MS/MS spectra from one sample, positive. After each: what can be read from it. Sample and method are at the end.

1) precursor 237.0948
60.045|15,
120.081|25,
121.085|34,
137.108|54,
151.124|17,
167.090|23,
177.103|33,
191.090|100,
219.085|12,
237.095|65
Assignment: Composition C12H14NO4+; not identified further. What was isolated is the M+1 isotope of that ion. RT 10.5 min.

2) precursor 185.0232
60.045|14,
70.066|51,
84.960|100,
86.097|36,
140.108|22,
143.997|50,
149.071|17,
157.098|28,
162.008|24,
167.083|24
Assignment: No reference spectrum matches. Formula: undetermined. By mass alone: 60.045 C2H6NO+. RT 10.7 min.

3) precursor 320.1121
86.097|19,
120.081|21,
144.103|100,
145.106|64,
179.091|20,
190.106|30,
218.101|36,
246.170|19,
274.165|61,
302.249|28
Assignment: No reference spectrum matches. Formula: undetermined. By mass alone: 144.103 C7H14NO2+, 120.081 C8H10N+, 86.097 C5H12N+. Possible markers: 120.081 (phenylalanine immonium), 86.097 (leucine or isoleucine immonium). RT 10.7 min.

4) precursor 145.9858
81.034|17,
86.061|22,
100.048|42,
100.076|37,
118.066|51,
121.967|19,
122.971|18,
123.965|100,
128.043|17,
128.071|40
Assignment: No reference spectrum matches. Formula: undetermined. RT 10.4 min.

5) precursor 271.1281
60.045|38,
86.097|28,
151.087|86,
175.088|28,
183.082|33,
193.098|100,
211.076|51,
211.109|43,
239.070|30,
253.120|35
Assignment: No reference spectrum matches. Formula: undetermined. Losses from the precursor: H2O to 253.120, C2H4O2 to 211.109. By mass alone: 151.087 C8H11N2O+, 86.097 C5H12N+. Possible markers: 86.097 (leucine or isoleucine immonium). RT 10.5 min.

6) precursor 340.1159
81.034|7 = C5H5O+,
86.097|7 = C5H12N+,
98.985|19,
99.044|5 = C5H7O2+,
109.029|15 = C6H5O2+,
147.092|17,
291.065|8,
294.111|25 = C16H17NNaO3+ loss of CH2O2,
322.108|9,
340.117|100 = precursor
Assignment: Best ion formula, uncertain: C17H19NNaO5+. Another ion of the same compound would help confirm this. RT 10.4 min.

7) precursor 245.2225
70.066|100 = C4H8N+,
86.097|9 = C5H12N+,
98.061|12 = C5H8NO+,
120.081|86 = C8H10N+,
121.085|3,
132.081|3,
154.074|9,
200.107|3,
203.071|3,
217.134|16
Assignment: Best ion formula, uncertain: C13H29N2O2+. RT 10.7 min.

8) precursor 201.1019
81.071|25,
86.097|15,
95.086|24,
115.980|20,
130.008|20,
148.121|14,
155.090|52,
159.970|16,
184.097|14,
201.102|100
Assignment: Best ion formula, uncertain: C12H13N2O+. May be an in-source fragment. RT 10.7 min.

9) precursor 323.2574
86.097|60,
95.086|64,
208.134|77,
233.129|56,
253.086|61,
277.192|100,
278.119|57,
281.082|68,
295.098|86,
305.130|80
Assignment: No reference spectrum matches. Formula: undetermined. By mass alone: 95.086 C7H11+, 86.097 C5H12N+. Possible markers: 86.097 (leucine or isoleucine immonium). RT 10.7 min.

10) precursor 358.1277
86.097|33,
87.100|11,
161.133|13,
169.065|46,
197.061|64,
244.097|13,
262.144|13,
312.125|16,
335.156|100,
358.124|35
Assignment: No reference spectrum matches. Formula: undetermined. Losses from the precursor: CH2O2 to 312.125. By mass alone: 161.133 C12H17+, 86.097 C5H12N+. Possible markers: 86.097 (leucine or isoleucine immonium). RT 10.6 min.

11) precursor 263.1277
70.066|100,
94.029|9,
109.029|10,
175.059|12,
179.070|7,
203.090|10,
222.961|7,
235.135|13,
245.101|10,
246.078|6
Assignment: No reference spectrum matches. Formula: undetermined. By mass alone: 109.029 C6H5O2+, 70.066 C4H8N+. Possible markers: 70.066 (proline immonium). RT 10.6 min.

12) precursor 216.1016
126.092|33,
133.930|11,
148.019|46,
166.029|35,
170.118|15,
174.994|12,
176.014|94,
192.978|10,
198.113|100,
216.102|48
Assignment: Reads as metal adduct ion. RT 10.5 min.

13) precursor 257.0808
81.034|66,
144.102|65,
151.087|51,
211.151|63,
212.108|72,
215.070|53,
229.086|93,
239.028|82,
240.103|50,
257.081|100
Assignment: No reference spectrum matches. Formula: undetermined. Losses from the precursor: CO to 229.086, C2H2O to 215.070. By mass alone: 151.087 C8H11N2O+, 81.034 C5H5O+. RT 10.7 min.

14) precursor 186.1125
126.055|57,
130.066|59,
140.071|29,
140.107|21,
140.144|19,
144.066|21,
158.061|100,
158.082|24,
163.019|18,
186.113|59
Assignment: Composition C9H16NO3+; not identified further. RT 10.5 min.

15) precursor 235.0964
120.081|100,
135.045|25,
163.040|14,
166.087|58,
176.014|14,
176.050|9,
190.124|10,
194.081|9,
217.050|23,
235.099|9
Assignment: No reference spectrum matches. Formula: undetermined. RT 10.4 min.

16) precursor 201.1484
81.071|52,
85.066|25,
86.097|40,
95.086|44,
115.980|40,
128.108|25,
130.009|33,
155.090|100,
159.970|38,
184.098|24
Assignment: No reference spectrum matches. Formula: undetermined. By mass alone: 128.108 C7H14NO+, 95.086 C7H11+, 85.066 C5H9O+, 81.071 C6H9+. RT 10.7 min.

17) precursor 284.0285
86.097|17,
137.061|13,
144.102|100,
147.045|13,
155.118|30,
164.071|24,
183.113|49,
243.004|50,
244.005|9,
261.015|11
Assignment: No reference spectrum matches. Formula: undetermined. RT 10.5 min.

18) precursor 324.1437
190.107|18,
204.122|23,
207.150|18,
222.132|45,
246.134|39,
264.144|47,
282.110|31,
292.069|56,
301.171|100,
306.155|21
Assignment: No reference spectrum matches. Formula: undetermined. RT 10.5 min.

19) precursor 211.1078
70.066|51 = C4H8N+,
81.034|10 = C5H5O+,
86.097|100 = C5H12N+,
98.061|16 = C5H8NO+,
98.097|15 = C6H12N+,
124.040|8 = C6H6NO2+ loss of C4H9NO,
183.081|24,
183.150|34,
193.099|12 = C10H13N2O2+ loss of H2O,
211.109|25 = precursor
Assignment: C10H15N2O3+; most likely C10H14N2O3 as [M+H]+. No structure assigned. RT 10.7 min.

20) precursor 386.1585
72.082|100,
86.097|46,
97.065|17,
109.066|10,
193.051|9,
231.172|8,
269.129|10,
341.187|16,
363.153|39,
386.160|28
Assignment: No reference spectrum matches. Formula: undetermined. By mass alone: 109.066 C7H9O+, 97.065 C6H9O+, 86.097 C5H12N+, 72.082 C4H10N+. Possible markers: 86.097 (leucine or isoleucine immonium). RT 10.6 min.

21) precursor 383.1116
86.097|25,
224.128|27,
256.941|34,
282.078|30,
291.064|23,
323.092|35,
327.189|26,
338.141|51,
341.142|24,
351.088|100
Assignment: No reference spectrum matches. Formula: undetermined. Losses from the precursor: CH4O to 351.088, C2H4O2 to 323.092. By mass alone: 86.097 C5H12N+. Possible markers: 86.097 (leucine or isoleucine immonium). RT 10.4 min.

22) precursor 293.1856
81.070|19 = C6H9+,
97.029|25 = C5H5O2+,
109.089|20,
136.076|17 = C8H10NO+,
165.055|32 = C9H9O3+,
166.059|40,
168.102|100 = C9H14NO2+,
257.136|26,
275.148|58,
275.201|28
Assignment: Best ion formula, uncertain: C16H25N2O3+. RT 10.6 min.

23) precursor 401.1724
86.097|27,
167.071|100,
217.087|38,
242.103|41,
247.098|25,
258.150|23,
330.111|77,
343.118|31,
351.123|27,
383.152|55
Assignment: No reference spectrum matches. Formula: undetermined. By mass alone: 86.097 C5H12N+. Possible markers: 86.097 (leucine or isoleucine immonium). RT 10.5 min.

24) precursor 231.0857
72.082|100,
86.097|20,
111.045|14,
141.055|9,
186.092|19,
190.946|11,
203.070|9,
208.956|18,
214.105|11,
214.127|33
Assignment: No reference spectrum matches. Formula: undetermined. By mass alone: 141.055 C7H9O3+, 111.045 C6H7O2+, 72.082 C4H10N+. RT 10.5 min.

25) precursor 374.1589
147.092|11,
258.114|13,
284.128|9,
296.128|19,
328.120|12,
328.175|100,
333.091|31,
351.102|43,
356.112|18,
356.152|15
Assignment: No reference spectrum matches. Formula: undetermined. Losses from the precursor: C2H6O to 328.120. By mass alone: 147.092 C9H11N2+. RT 10.5 min.

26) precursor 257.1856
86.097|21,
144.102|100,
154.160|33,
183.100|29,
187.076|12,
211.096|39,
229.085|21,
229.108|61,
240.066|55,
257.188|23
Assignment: Best ion formula, uncertain: C13H25N2O3+. RT 10.4 min.

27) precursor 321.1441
86.097|66 = C5H12N+,
120.081|59 = C8H10N+,
144.102|88 = C7H14NO2+,
145.105|87,
162.055|70 = C9H8NO2+,
164.107|100,
210.113|63 = C11H16NO3+,
275.139|62 = C15H19N2O3+ loss of CH2O2,
275.168|67,
321.140|72
Assignment: Best ion formula, uncertain: C16H21N2O5+. Another ion of the same compound would help confirm this. RT 10.7 min.

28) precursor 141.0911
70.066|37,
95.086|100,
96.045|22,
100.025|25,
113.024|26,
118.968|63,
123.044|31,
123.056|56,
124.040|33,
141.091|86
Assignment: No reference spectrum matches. Formula: undetermined. Losses from the precursor: CH2O2 to 95.086. By mass alone: 96.045 C5H6NO+, 95.086 C7H11+, 70.066 C4H8N+. Possible markers: 70.066 (proline immonium). RT 10.7 min.

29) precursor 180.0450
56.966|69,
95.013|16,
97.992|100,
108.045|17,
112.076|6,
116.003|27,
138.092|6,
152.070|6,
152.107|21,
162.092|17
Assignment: Likely calcium adduct ion: CaC6H10N3O+. RT 10.4 min.

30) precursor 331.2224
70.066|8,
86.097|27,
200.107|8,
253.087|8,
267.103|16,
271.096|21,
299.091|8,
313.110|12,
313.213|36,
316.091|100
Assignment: Best ion formula, uncertain: C16H31N2O5+. A better scan would help confirm this. Some main peaks are unassigned, so the spectrum may be mixed. RT 10.4 min.

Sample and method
Source given for the study: cereal vinegar sediment (food)
Mass spectrometer: Q Exactive HF-X
Sample: extract: 80% methanol; method: positive mode, HSS T3, Q Exactive HF-X; material: cereal vinegar sediment
Title: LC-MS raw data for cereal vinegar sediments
Tags: cereal vinegar sediment, LC-MS
Repository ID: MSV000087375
